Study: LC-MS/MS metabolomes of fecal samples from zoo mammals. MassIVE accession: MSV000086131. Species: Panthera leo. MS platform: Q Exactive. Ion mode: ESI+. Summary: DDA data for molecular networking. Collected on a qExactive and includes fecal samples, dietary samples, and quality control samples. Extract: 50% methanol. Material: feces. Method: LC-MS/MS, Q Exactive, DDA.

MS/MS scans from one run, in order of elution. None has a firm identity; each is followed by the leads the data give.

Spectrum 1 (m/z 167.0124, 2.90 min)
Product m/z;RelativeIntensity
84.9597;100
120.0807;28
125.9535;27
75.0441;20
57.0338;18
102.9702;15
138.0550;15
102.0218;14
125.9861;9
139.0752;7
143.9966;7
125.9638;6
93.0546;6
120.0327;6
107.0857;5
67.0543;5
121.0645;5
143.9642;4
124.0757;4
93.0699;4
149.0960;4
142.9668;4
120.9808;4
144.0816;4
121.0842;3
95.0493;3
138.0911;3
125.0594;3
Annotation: Likely inorganic or metal-containing ion. A better scan would help confirm this. Estimated probability 0.78.

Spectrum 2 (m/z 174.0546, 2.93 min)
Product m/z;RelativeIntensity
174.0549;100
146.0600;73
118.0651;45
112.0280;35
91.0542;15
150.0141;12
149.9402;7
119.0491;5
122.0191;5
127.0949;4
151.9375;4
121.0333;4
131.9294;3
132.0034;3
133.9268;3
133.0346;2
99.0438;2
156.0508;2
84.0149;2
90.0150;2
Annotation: Best ion formula, uncertain: C10H8NO2+. Estimated probability 0.88.
Peak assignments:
- 91.0542: C7H7+ loss of C3HNO2
- 118.0651: C8H8N+ loss of C2O2
- 119.0491: C8H7O+ loss of C2HNO
- 146.0600: C9H8NO+ loss of CO
- 174.0549: C10H8NO2+ (precursor)

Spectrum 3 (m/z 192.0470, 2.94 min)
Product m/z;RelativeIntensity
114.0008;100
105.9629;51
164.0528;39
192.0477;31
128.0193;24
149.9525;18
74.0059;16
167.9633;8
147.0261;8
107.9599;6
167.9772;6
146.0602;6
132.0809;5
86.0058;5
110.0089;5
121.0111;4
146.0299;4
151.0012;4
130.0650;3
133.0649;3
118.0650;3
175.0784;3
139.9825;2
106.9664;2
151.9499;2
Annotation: Best ion formula, uncertain: C10H10NOS+. This spectrum alone may not be enough to confirm it. Estimated probability 0.82.
Peak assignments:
- 74.0059: C2H4NS+
- 86.0058: C3H4NS+
- 114.0008: C4H4NOS+ loss of C6H6
- 121.0111: C7H5S+ loss of C3H5NO
- 132.0809: C9H10N+ loss of COS
- 146.0602: C9H8NO+ loss of CH2S
- 147.0261: C9H7S+ loss of CH3NO
- 164.0528: C9H10NS+ loss of CO
- 192.0477: C10H10NOS+ (precursor)

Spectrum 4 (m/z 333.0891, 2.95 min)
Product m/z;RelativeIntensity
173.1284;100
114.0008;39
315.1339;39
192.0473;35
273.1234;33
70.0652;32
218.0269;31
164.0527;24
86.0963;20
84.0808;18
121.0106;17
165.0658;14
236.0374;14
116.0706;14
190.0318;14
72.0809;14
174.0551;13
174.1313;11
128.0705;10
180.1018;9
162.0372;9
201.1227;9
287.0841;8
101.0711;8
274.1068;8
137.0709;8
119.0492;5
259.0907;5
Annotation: Best ion formula, uncertain: C16H17N2O4S+. Estimated probability 0.50.
Peak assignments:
- 70.0652: C4H8N+
- 72.0809: C4H10N+
- 84.0808: C5H10N+
- 101.0711: C4H9N2O+
- 114.0008: C4H4NOS+
- 116.0706: C5H10NO2+
- 119.0492: C8H7O+
- 121.0106: C7H5S+
- 128.0705: C6H10NO2+
- 137.0709: C7H9N2O+
- 162.0372: C9H8NS+
- 164.0527: C9H10NS+
- 165.0658: C8H9N2O2+
- 174.0551: C10H8NO2+
- 180.1018: C10H14NO2+
- 190.0318: C10H8NOS+
- 192.0473: C10H10NOS+
- 218.0269: C11H8NO2S+
- 236.0374: C11H10NO3S+ loss of C5H7NO
- 259.0907: C14H15N2OS+ loss of C2H2O3
- 273.1234: C15H17N2O3+ loss of COS
- 274.1068: C15H16NO4+ loss of CHNS
- 287.0841: C15H15N2O2S+ loss of CH2O2
Chance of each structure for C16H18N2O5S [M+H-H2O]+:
- CC1(C)SC2C(NC(=O)C(O)c3ccccc3)C(=O)N2C1C(=O)O 10%
- none of these 90%

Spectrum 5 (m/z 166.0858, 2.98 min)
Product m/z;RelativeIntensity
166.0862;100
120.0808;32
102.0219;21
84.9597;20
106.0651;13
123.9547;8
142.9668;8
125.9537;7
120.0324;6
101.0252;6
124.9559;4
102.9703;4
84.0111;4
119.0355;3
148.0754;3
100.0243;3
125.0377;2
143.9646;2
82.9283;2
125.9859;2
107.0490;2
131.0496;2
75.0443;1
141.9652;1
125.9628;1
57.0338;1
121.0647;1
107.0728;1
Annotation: Likely formula C9H11NO2 ([M+H]+, ion C9H12NO2+).

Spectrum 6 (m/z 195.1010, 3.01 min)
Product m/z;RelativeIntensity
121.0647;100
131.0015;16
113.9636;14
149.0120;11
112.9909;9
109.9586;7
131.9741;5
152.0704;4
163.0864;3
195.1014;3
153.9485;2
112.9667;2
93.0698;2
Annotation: Best ion formula, uncertain: C11H15O3+. Another ion of the same compound would help confirm this. Estimated probability 0.59.
Peak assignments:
- 121.0647: C8H9O+ loss of C3H6O2
- 195.1014: C11H15O3+ (precursor)

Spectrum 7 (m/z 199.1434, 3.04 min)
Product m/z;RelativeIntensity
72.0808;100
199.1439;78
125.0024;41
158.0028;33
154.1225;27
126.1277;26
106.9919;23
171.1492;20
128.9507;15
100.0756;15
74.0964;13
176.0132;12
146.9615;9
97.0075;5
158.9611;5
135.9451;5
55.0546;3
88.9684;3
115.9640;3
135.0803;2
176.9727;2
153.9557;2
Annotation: Best ion formula, uncertain: C10H19N2O2+. Estimated probability 0.78.
Peak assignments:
- 72.0808: C4H10N+
- 74.0964: C4H12N+
- 100.0756: C5H10NO+ loss of C5H9NO
- 126.1277: C8H16N+ loss of C2H3NO2
- 154.1225: C9H16NO+ loss of CH3NO
- 171.1492: C9H19N2O+ loss of CO
- 199.1439: C10H19N2O2+ (precursor)
Chance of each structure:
- 3,6-Diisopropylpiperazine-2,5-dione, CC(C)C1NC(=O)C(C(C)C)NC1=O as [M+H]+ 35%
- Valylvaline, CC(C)C(N)C(=O)NC(C(=O)O)C(C)C as [M+H-H2O]+ 4%
- 3-ethyl-3-methyl-6-propan-2-ylpiperazine-2,5-dione, CCC1(C)NC(=O)C(C(C)C)NC1=O as [M+H]+ 4%
- none of these 57%

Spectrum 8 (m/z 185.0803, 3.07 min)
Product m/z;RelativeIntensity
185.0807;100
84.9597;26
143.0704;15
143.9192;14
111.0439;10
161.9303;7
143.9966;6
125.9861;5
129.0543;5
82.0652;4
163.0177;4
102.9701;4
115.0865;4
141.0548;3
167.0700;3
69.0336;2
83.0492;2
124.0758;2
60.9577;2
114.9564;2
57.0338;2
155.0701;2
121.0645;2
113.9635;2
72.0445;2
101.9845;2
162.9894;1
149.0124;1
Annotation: Best ion formula, uncertain: C9H13O4+. This spectrum alone may not be enough to confirm it.

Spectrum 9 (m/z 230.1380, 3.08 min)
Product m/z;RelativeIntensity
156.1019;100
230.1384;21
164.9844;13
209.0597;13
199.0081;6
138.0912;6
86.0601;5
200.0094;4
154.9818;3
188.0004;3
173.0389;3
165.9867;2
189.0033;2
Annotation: Likely formula C11H19NO4 ([M+H]+, ion C11H20NO4+). A better scan would help confirm this. Estimated probability 0.82.
Peak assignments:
- 86.0601: C4H8NO+
- 138.0912: C8H12NO+ loss of C3H8O3
- 156.1019: C8H14NO2+ loss of C3H6O2
- 230.1384: C11H20NO4+ (precursor)

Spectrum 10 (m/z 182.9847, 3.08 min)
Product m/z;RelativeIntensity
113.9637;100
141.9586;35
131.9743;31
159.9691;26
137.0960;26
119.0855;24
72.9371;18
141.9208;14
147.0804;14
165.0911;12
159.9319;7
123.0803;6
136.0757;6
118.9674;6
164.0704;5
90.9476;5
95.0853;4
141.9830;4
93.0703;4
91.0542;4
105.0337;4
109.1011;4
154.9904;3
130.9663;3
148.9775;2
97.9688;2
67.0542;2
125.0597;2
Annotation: Probably not a sample metabolite as such: iron adduct ion, FeC5H7N2O2+. A better scan would help confirm this. Estimated probability 0.91.

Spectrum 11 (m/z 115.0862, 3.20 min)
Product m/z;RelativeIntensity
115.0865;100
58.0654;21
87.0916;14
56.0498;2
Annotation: Tentatively 1,3-Dimethyl-2-imidazolidinone, CN1CCN(C)C1=O (C5H10N2O, [M+H]+). Estimated probability 0.68.
Peak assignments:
- 56.0498: C3H6N+ loss of C2H5NO
- 58.0654: C3H8N+ loss of C2H3NO
- 87.0916: C4H11N2+ loss of CO
- 115.0865: C5H11N2O+ (precursor)
Chance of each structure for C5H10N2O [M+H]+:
- 1,3-Dimethyl-2-imidazolidinone, CN1CCN(C)C1=O 68%
- 1-methylpiperazin-2-one, CN1CCNCC1=O 7%
- none of these 25%

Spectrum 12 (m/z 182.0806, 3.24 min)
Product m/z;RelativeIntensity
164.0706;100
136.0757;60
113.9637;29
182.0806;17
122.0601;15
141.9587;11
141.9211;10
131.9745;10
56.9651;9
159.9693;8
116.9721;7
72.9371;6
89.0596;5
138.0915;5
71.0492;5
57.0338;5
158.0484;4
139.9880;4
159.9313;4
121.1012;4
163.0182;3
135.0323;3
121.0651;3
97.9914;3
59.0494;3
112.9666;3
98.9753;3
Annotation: Best ion formula, uncertain: C9H12NO3+. Estimated probability 0.89.
Peak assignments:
- 57.0338: C3H5O+
- 71.0492: C4H7O+
- 89.0596: C4H9O2+ loss of C5H3NO
- 122.0601: C7H8NO+ loss of C2H4O2
- 136.0757: C8H10NO+ loss of CH2O2
- 138.0915: C8H12NO+ loss of CO2
- 164.0706: C9H10NO2+ loss of H2O
- 182.0806: C9H12NO3+ (precursor)

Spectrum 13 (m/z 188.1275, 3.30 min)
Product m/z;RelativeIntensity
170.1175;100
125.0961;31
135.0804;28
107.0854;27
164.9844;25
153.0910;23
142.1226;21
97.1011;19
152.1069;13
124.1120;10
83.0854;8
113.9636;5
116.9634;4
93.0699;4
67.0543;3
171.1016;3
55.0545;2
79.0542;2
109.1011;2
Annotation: Tentatively 9-amino-9-oxononanoic acid, NC(=O)CCCCCCCC(=O)O (C9H17NO3, [M+H]+). Class: Fatty Acyls. Estimated probability 0.52.
Peak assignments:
- 83.0854: C6H11+
- 97.1011: C7H13+ loss of C2H5NO3
- 107.0854: C8H11+ loss of CH7NO3
- 124.1120: C8H14N+ loss of CH2O2 + H2O
- 125.0961: C8H13O+ loss of CH5NO2
- 135.0804: C9H11O+ loss of 2 H2O + NH3
- 142.1226: C8H16NO+ loss of CH2O2
- 152.1069: C9H14NO+ loss of 2 H2O
- 153.0910: C9H13O2+ loss of H2O + NH3
- 170.1175: C9H16NO2+ loss of H2O
Chance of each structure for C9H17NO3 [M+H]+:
- 9-amino-9-oxononanoic acid, NC(=O)CCCCCCCC(=O)O 52%
- 8-amino-7-oxononanoic acid, CC(N)C(=O)CCCCCC(=O)O 7%
- 8-amino-2-methyl-8-oxooctanoic acid, CC(CCCCCC(N)=O)C(=O)O 5%
- none of these 36%

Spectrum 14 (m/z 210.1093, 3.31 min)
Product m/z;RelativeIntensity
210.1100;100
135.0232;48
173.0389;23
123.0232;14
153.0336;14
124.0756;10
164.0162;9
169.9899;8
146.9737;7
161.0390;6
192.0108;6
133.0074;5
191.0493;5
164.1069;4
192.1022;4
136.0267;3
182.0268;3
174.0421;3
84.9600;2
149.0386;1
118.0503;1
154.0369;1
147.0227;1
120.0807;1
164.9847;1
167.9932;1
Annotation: Ion formula C9H17NNaO3+; adduct and structure open. Another ion of the same compound would help confirm this.

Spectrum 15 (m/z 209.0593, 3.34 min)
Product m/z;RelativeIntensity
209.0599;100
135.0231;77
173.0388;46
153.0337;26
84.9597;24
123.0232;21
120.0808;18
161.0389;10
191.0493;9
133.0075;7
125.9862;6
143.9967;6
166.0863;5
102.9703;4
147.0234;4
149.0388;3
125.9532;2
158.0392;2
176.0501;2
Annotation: Probably not a sample metabolite as such: calcium adduct ion, CaC8H13N2O2+. A better scan would help confirm this. Estimated probability 0.81.
